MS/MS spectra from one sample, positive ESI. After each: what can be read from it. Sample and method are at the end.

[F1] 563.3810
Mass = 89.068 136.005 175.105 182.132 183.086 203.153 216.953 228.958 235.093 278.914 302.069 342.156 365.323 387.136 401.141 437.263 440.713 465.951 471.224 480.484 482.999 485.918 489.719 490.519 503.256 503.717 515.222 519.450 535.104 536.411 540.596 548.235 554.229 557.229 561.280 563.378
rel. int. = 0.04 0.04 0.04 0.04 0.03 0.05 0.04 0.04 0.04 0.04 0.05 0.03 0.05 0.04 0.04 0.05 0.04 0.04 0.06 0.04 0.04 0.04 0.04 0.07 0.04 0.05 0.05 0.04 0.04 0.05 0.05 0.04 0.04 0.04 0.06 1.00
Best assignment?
Ion formula probably C27H56NaO10+. Another ion of the same compound would help confirm this. tR 275 s.

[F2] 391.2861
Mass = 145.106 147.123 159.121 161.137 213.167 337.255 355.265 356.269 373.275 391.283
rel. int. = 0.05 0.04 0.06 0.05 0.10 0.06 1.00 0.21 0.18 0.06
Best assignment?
Ion formula C24H39O4+; adduct and structure open. This scan alone may not settle the call. tR 273 s.
Peak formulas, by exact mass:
337.255 C24H33O+ loss of 3 H2O
355.265 C24H35O2+ loss of 2 H2O
373.275 C24H37O3+ loss of H2O
391.283 C24H39O4+ precursor

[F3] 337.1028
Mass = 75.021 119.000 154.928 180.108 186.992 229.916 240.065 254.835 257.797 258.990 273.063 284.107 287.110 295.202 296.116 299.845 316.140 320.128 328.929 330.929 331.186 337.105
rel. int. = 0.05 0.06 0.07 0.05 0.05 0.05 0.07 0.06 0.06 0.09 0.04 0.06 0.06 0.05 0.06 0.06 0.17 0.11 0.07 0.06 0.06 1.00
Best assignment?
Ion formula probably C18H18NaO5+. Another ion of the same compound would help confirm this. tR 284 s.

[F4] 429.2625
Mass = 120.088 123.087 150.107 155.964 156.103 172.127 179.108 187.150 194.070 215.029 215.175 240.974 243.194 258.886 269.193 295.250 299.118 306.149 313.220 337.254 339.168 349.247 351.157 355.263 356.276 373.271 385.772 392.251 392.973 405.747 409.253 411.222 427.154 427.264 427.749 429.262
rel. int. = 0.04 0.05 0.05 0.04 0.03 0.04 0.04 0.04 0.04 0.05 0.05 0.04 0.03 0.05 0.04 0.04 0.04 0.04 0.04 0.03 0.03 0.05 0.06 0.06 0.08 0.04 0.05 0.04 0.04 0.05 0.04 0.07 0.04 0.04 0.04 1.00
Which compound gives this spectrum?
Ion formula probably C24H38NaO5+. This scan alone may not settle the call. tR 270 s.

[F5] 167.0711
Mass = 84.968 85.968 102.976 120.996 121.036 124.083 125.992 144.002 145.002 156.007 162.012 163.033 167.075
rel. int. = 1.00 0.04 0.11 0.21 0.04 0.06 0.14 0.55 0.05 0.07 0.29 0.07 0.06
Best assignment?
Ion formula probably C9H11O3+. This scan alone may not settle the call. Some main peaks are unassigned, so the spectrum may be mixed. tR 300 s.

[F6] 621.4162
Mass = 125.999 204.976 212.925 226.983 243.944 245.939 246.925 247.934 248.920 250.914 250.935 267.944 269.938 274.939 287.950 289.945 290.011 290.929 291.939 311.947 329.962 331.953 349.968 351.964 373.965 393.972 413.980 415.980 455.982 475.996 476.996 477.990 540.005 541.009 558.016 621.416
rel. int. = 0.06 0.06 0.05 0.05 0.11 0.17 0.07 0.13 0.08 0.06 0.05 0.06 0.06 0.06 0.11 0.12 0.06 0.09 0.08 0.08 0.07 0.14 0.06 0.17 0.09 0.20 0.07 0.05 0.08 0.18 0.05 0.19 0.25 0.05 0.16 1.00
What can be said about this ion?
Ion formula C30H62NaO11+; adduct and structure open. Another ion of the same compound would help confirm this. Some main peaks are unassigned, so the spectrum may be mixed. tR 291 s.

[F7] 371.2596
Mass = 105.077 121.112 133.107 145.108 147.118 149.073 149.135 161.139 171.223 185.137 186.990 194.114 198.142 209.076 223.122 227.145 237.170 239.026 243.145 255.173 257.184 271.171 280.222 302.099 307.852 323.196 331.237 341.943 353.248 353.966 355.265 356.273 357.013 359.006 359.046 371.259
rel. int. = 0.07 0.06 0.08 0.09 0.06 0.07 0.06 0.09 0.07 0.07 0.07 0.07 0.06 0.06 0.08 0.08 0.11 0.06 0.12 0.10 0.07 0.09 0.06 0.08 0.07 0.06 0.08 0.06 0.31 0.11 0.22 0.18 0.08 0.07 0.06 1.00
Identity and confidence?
Ion formula probably C24H35O3+. tR 269 s.

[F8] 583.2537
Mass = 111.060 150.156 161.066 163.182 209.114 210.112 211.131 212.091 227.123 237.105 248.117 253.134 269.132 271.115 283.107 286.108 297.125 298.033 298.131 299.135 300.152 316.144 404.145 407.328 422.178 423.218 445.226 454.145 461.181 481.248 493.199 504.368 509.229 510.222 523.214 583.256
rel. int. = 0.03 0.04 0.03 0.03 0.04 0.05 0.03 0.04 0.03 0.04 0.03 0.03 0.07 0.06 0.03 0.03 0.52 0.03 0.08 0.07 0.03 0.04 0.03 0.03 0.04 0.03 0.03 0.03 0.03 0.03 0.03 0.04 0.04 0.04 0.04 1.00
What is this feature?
Ion formula probably C33H35N4O6+. tR 277 s.
Peak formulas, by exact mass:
209.114 C7H17N2O5+
210.112 C11H16NO3+
212.091 C10H14NO4+
227.123 C7H19N2O6+
248.117 C16H14N3+
253.134 C16H17N2O+
269.132 C21H17+
283.107 C16H15N2O3+
286.108 C16H16NO4+
299.135 C12H19N4O5+
316.144 C20H18N3O+
404.145 C31H18N+
454.145 C31H20NO3+
461.181 C25H25N4O5+
583.256 C33H35N4O6+ precursor

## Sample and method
Sample origin: Homo sapiens
MS platform: impact
Material: feces
Time: day 24
Extract: ethanol-water (9:1)
Method: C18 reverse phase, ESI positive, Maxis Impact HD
Clinical group: healthy
Study: Malawi Legume Study
